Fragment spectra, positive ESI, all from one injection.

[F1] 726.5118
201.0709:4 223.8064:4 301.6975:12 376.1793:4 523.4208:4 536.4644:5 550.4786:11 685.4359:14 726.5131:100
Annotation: Ion formula probably C38H73NNaO10+. A better scan would help confirm this. RT 818 s.

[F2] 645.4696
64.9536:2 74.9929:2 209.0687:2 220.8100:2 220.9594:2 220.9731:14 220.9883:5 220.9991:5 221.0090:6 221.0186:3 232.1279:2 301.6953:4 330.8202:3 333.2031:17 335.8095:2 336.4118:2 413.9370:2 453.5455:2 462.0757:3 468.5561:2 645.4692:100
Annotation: Ion formula probably C37H66NaO7+. A better scan would help confirm this. RT 822 s.

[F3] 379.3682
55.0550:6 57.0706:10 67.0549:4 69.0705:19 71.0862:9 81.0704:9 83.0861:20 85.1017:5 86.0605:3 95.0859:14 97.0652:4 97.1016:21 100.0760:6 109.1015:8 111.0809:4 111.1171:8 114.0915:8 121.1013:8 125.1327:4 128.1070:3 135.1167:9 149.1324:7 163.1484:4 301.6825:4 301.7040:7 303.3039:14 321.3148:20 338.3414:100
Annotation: Ion formula probably C24H47N2O+. Another ion of the same compound would help confirm this. Confidence 0.76. RT 825 s.
Assigned peaks: 338.3414 C22H44NO+; 321.3148 C22H41O+; 163.1484 C12H19+; 149.1324 C11H17+; 135.1167 C10H15+; 121.1013 C9H13+; 114.0915 C6H12NO+; 111.1171 C8H15+; 109.1015 C8H13+; 100.0760 C5H10NO+; 97.1016 C7H13+; 95.0859 C7H11+; 85.1017 C6H13+; 83.0861 C6H11+; 81.0704 C6H9+; 71.0862 C5H11+; 69.0705 C5H9+; 67.0549 C5H7+; 57.0706 C4H9+; 55.0550 C4H7+

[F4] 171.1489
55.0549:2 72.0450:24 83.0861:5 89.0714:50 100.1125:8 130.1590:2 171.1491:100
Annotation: Likely formula C9H18N2O ([M+H]+, ion C9H19N2O+). Confidence 0.89. RT 827 s.
Structure candidates for C9H18N2O [M+H]+, most likely first: 3-Cyclohexyl-1,1-dimethylurea, CN(C)C(=O)NC1CCCCC1 (28%); something else (72%)
Assigned peaks: 171.1491 C9H19N2O+ (precursor); 100.1125 C6H14N+; 89.0714 C3H9N2O+; 83.0861 C6H11+; 72.0450 C3H6NO+

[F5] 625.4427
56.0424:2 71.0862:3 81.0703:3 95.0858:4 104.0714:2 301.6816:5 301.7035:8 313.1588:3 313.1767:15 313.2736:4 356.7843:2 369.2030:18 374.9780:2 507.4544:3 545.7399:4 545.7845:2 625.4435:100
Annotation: Ion formula probably C37H62NaO6+. RT 829 s.

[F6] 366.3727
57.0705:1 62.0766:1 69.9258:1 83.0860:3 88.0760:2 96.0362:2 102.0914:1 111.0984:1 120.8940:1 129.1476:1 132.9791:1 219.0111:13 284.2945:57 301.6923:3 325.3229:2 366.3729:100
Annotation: Likely formula C24H47NO ([M+H]+, ion C24H48NO+). Confidence 0.72. RT 833 s.
Structure candidates for C24H47NO [M+H]+, most likely first: N-cyclohexyloctadecanamide, CCCCCCCCCCCCCCCCCC(=O)NC1CCCCC1 (12%); something else (88%)
Assigned peaks: 366.3729 C24H48NO+ (precursor); 284.2945 C18H38NO+; 83.0860 C6H11+

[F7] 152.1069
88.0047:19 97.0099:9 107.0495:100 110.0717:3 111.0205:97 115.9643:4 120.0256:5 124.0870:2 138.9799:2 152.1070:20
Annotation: Ion formula probably C9H14NO+. RT 835 s.

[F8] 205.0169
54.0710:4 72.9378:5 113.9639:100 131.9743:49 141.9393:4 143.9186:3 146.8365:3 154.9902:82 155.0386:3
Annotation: Reads as iron adduct ion (FeC7H9N4+). Confidence 0.87. RT 837 s.

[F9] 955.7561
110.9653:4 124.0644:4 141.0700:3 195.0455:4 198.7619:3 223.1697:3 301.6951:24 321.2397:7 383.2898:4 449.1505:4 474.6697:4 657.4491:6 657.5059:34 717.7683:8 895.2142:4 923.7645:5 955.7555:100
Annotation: Ion formula probably C57H104NaO9+. RT 844 s.

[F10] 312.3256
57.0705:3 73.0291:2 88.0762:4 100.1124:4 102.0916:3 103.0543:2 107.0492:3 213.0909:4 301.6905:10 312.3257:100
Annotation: Likely formula C20H41NO ([M+H]+, ion C20H42NO+). RT 845 s.

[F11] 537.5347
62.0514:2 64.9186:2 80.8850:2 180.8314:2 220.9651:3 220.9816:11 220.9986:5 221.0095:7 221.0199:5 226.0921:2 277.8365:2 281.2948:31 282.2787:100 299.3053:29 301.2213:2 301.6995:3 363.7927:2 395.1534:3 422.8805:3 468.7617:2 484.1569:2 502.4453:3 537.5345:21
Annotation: [M+H]+ of C34H68N2O2; a weak lead is N-[2-(hexadecanoylamino)ethyl]hexadecanamide, CCCCCCCCCCCCCCCC(=O)NCCNC(=O)CCCCCCCCCCCCCCC or something close to it. Class: Fatty Acyls. A better scan would help confirm this. Confidence 0.68. RT 847 s.
Structure candidates for C34H68N2O2 [M+H]+, most likely first: N-[2-(hexadecanoylamino)ethyl]hexadecanamide, CCCCCCCCCCCCCCCC(=O)NCCNC(=O)CCCCCCCCCCCCCCC (68%); 2-hexyl-N-[2-(2-hexyldecanoylamino)ethyl]decanamide, CCCCCCCCC(CCCCCC)C(=O)NCCNC(=O)C(CCCCCC)CCCCCCCC (4%); something else (28%)
Assigned peaks: 537.5345 C34H69N2O2+ (precursor); 299.3053 C18H39N2O+; 282.2787 C18H36NO+; 281.2948 C18H37N2+

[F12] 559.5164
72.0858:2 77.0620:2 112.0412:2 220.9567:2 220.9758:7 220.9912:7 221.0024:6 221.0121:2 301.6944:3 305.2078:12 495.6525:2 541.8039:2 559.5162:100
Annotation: The ion is C34H68N2NaO2+. Another ion of the same compound would help confirm this. RT 851 s.

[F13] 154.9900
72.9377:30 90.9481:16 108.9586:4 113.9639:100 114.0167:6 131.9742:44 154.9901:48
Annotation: Reads as inorganic or metal-containing ion. Confidence 0.80. RT 853 s.

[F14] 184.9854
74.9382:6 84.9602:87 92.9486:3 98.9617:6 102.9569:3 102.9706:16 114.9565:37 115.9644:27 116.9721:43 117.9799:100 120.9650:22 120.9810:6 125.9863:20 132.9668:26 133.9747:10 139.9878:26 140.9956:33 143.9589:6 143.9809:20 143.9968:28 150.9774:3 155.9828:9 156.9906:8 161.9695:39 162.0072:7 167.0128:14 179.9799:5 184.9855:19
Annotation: Reads as inorganic or metal-containing ion. Confidence 0.80. RT 853 s.

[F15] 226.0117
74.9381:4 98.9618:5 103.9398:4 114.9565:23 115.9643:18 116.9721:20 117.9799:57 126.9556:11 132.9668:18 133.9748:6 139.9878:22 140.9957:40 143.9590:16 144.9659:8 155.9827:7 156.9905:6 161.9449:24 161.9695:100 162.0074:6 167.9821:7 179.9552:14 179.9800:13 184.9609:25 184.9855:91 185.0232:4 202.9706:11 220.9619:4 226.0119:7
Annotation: Reads as inorganic or metal-containing ion. Confidence 0.80. RT 853 s.

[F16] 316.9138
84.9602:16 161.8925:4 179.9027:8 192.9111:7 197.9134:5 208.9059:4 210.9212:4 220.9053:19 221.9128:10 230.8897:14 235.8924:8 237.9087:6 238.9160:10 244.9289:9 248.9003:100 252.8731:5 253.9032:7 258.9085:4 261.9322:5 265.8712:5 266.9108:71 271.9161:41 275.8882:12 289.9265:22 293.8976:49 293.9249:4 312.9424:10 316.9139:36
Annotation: Reads as inorganic or metal-containing ion. Confidence 0.80. RT 855 s.

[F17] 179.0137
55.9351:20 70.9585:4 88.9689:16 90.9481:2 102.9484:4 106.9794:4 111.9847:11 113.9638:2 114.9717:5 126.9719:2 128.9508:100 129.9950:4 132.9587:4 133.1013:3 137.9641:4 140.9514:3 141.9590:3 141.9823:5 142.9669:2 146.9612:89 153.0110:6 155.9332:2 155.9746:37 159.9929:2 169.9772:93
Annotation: Reads as inorganic or metal-containing ion. Confidence 0.80. RT 856 s.

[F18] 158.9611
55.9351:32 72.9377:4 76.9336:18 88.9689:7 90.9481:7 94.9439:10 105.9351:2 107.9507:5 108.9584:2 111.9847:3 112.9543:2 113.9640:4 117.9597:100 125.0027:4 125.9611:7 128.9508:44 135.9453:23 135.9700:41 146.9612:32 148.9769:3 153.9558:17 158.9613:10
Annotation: Reads as inorganic or metal-containing ion. Confidence 0.80. RT 857 s.

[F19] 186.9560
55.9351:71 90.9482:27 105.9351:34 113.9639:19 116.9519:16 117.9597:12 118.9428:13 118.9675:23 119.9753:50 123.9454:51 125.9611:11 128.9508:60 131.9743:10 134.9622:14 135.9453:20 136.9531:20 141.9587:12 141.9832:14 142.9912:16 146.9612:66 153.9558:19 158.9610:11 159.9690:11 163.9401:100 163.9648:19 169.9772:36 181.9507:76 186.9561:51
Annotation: Reads as inorganic or metal-containing ion. Confidence 0.80. RT 857 s.

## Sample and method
Source given for the study: Synechococcus and Environmental
MS platform: Q-Exactive HF
Preparation in this study: DOM extracted on PPL solid phase; LC-MS/MS on Q-Exactive HF in positive mode, data-dependent MS2.
This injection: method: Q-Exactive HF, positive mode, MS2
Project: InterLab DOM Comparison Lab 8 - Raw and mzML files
Tags: InterLab DOM Samples
